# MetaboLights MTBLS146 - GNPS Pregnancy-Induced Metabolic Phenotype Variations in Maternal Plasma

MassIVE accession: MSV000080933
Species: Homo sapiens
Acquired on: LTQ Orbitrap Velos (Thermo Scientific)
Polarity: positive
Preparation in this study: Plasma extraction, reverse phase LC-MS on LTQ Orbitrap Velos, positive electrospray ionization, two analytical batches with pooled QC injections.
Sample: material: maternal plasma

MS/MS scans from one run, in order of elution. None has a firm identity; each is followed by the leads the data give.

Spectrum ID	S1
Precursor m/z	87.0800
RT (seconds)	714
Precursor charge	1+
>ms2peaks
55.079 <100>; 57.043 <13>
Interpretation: Tentative composition C5H11O+. This scan alone may not settle the call. Some main peaks are unassigned, so the spectrum may be mixed.

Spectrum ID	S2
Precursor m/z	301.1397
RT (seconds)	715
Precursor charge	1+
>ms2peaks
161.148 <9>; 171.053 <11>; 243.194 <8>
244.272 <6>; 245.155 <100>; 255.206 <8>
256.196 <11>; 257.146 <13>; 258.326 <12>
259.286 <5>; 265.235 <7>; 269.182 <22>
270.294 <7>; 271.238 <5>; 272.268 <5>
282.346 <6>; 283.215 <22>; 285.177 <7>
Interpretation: C16H22NaO4+; most likely C16H22O4 as [M+Na]+. No structure assigned. Another ion of the same compound would help confirm this.

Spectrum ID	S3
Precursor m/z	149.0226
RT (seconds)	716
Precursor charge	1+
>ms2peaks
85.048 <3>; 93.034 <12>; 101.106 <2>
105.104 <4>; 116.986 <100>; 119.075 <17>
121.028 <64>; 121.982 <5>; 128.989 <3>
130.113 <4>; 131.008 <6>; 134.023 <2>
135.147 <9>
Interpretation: Tentative composition C8H5O3+. May be an in-source fragment. Some main peaks are unassigned, so the spectrum may be mixed.

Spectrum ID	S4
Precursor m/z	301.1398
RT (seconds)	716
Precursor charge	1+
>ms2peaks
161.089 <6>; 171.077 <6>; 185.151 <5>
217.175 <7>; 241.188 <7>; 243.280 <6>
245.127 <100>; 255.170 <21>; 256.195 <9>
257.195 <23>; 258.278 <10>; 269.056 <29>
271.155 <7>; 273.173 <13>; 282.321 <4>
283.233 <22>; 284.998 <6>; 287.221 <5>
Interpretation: Tentative composition C16H22NaO4+. Another ion of the same compound would help confirm this. Some main peaks are unassigned, so the spectrum may be mixed.

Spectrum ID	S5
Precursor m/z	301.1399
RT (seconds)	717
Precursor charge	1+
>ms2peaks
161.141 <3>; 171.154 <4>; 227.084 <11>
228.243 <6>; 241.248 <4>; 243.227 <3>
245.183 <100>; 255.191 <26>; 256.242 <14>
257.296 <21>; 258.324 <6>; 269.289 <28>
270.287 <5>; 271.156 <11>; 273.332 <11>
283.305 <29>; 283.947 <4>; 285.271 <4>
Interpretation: Composition C16H22NaO4+; not identified further. Another ion of the same compound would help confirm this. Some main peaks are unassigned, so the spectrum may be mixed.

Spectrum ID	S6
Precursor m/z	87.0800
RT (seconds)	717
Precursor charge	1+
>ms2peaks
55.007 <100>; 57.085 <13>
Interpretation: Tentative composition C5H11O+. Some main peaks are unassigned, so the spectrum may be mixed.

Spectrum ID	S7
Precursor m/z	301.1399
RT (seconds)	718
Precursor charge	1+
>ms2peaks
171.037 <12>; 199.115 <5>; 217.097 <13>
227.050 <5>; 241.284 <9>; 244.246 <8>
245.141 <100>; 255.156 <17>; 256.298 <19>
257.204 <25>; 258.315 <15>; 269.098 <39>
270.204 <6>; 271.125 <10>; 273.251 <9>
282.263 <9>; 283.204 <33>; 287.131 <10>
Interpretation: Composition C16H22NaO4+; not identified further. Another ion of the same compound would help confirm this. Some main peaks are unassigned, so the spectrum may be mixed.

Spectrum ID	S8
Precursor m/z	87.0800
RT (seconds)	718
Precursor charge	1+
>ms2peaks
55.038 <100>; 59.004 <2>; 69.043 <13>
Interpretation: Tentative composition C5H11O+. Some main peaks are unassigned, so the spectrum may be mixed.

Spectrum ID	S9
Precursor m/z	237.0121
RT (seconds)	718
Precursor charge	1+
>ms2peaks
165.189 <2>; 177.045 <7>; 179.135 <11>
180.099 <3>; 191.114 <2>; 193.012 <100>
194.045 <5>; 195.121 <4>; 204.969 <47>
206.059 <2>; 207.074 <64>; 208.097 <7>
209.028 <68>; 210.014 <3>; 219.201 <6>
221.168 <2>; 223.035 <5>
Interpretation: Reads as inorganic or metal-containing ion. This scan alone may not settle the call.

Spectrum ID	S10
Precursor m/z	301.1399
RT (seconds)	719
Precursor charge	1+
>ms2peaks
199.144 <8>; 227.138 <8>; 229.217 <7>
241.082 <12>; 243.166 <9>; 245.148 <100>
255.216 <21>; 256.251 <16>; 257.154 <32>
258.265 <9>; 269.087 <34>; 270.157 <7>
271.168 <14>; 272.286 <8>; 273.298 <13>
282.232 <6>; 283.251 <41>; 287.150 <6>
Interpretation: Composition C16H22NaO4+; not identified further. Another ion of the same compound would help confirm this. Some main peaks are unassigned, so the spectrum may be mixed.

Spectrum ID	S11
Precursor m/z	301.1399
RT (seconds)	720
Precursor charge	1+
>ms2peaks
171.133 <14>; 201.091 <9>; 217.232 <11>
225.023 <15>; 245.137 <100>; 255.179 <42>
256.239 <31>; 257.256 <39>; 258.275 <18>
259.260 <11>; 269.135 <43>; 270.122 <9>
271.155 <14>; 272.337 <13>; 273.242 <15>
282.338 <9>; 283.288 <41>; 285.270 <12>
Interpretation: Composition C16H22NaO4+; not identified further. Another ion of the same compound would help confirm this. Some main peaks are unassigned, so the spectrum may be mixed.

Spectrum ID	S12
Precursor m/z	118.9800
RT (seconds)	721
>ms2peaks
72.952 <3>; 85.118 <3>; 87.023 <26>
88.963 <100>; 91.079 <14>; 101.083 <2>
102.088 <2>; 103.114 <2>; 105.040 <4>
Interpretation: Reads as inorganic or metal-containing ion. This scan alone may not settle the call.

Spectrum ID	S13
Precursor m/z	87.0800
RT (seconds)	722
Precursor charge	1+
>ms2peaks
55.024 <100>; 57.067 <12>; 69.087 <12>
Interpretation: Tentative composition C5H11O+. This scan alone may not settle the call. Some main peaks are unassigned, so the spectrum may be mixed.

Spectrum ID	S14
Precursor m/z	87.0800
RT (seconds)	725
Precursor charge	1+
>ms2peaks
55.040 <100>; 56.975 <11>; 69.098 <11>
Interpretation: Tentative composition C5H11O+. Some main peaks are unassigned, so the spectrum may be mixed.

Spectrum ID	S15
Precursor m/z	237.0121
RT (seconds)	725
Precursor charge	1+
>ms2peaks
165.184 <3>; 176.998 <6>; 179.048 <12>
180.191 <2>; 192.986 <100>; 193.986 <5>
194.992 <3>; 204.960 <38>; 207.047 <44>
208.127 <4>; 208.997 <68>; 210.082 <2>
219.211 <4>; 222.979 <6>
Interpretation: Reads as inorganic or metal-containing ion. This scan alone may not settle the call.

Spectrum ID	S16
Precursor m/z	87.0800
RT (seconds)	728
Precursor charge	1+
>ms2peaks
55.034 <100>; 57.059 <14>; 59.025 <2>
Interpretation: Tentative composition C5H11O+. Some main peaks are unassigned, so the spectrum may be mixed.

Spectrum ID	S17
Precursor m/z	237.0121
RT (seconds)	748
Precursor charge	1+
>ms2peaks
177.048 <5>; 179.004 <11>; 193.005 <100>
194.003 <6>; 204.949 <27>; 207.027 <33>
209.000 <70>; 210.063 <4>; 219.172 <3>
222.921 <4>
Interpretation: Reads as inorganic or metal-containing ion. This scan alone may not settle the call.

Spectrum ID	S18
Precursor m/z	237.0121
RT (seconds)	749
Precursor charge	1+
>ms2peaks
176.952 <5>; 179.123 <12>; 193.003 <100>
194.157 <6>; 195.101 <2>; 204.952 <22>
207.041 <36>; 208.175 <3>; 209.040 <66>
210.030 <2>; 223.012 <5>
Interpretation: Reads as inorganic or metal-containing ion. This scan alone may not settle the call.

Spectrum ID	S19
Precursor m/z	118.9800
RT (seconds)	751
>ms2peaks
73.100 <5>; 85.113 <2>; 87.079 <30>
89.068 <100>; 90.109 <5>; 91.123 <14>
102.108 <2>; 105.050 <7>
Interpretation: Reads as inorganic or metal-containing ion. This scan alone may not settle the call.

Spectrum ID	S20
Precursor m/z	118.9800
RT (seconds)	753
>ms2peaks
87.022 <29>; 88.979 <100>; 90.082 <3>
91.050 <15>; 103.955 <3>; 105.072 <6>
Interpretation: Reads as inorganic or metal-containing ion. This scan alone may not settle the call.

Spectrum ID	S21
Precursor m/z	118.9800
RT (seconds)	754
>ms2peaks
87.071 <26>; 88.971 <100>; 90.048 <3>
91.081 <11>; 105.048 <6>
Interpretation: Reads as inorganic or metal-containing ion. This scan alone may not settle the call.

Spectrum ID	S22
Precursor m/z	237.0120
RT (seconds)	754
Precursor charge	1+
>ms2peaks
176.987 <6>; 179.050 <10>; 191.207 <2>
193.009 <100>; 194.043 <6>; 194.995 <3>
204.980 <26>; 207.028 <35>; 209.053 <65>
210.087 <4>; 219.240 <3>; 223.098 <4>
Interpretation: Reads as inorganic or metal-containing ion. This scan alone may not settle the call.

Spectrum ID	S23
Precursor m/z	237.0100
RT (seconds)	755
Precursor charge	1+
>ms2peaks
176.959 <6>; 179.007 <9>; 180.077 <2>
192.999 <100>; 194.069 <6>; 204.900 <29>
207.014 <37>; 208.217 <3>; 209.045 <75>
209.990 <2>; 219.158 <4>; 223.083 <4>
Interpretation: Reads as inorganic or metal-containing ion. This scan alone may not settle the call.

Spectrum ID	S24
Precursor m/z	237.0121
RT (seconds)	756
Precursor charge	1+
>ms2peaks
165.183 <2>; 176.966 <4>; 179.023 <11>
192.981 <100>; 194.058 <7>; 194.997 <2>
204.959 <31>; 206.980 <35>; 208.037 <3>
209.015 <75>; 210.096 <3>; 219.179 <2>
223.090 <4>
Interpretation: Reads as inorganic or metal-containing ion. This scan alone may not settle the call.

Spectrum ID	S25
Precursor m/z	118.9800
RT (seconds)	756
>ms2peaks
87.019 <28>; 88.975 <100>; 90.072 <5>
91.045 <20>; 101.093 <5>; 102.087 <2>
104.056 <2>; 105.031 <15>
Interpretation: Reads as inorganic or metal-containing ion. This scan alone may not settle the call.
